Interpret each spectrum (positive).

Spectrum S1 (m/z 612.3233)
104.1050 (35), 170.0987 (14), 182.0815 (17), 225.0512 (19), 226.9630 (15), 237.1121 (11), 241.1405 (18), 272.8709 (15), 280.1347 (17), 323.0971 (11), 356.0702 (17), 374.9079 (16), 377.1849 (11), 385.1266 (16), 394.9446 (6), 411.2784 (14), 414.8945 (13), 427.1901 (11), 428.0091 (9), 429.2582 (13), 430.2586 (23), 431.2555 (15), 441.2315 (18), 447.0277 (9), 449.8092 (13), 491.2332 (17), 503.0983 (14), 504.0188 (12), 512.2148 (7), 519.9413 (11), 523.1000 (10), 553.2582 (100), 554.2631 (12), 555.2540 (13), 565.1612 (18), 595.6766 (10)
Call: Ion formula probably C29H52NNaO9P+. This ion alone may not settle the call. Estimated probability 0.78. Observed at 5.3 min.
Assigned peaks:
104.1050 C5H14NO+
182.0815 C9H12NO3+
237.1121 C13H17O4+
377.1849 C19H31NaO4P+
553.2582 C26H43NaO9P+

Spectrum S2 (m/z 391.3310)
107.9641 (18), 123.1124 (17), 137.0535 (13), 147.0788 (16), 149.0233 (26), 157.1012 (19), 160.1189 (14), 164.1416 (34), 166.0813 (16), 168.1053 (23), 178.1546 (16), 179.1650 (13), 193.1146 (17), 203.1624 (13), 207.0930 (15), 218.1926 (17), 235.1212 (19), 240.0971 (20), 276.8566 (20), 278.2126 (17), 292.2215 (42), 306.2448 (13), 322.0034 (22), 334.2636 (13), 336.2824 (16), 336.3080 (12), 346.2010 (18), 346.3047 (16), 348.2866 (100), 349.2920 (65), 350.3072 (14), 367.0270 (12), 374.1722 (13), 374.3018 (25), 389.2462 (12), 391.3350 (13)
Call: Ion formula probably C24H43N2O2+. Much of the strong signal is not assigned to this ion. Observed at 5.4 min.

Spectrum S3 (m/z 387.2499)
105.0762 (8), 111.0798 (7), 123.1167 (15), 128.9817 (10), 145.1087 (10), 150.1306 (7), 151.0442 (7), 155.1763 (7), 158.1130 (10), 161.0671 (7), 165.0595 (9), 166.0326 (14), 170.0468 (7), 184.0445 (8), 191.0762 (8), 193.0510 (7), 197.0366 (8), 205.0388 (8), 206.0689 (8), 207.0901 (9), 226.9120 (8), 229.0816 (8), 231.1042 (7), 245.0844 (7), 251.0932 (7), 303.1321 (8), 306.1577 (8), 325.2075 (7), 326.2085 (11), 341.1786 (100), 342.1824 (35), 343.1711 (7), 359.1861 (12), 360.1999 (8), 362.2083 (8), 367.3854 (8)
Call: Ion formula probably C22H36NaO4+. Much of the strong signal is not assigned to this ion. Observed at 7.5 min.

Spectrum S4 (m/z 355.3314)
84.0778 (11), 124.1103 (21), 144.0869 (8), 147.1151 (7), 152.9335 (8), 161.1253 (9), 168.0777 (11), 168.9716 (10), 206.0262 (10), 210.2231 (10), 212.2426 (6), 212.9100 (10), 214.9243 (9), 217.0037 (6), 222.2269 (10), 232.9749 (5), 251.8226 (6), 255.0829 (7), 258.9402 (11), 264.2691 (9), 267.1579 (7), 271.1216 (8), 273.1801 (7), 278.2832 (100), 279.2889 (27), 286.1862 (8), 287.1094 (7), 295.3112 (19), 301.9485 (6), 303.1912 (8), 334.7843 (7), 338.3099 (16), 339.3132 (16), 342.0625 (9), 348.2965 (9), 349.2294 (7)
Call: Ion formula probably C21H43N2O2+. Estimated probability 0.60. Observed at 4.7 min.
Assigned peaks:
124.1103 C8H14N+
147.1151 C11H15+
210.2231 C14H28N+
264.2691 C18H34N+
278.2832 C19H36N+
295.3112 C19H39N2+

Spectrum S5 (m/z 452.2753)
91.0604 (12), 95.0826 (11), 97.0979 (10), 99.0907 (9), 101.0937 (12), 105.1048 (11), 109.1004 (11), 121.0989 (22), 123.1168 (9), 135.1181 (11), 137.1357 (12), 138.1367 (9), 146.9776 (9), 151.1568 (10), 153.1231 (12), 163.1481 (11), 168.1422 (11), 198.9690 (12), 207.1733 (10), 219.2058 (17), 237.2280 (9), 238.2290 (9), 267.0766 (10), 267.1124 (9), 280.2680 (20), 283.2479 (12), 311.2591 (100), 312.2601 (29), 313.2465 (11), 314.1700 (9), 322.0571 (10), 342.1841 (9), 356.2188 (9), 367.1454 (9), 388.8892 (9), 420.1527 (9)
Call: Probably LPE 16:1, C21H42NO7P, as [M+H]+. Observed at 5.7 min.

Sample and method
Organism listed for the study: Scleractinia
Instrument: maXis
Preparation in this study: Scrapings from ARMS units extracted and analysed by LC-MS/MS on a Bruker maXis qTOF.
Sample metadata: setting: coral reef with pH gradient, Papua New Guinea; material: ARMS unit scrapings; method: maXis qTOF LC-MS
Project: Papua New Guinea pH gradient ARMS
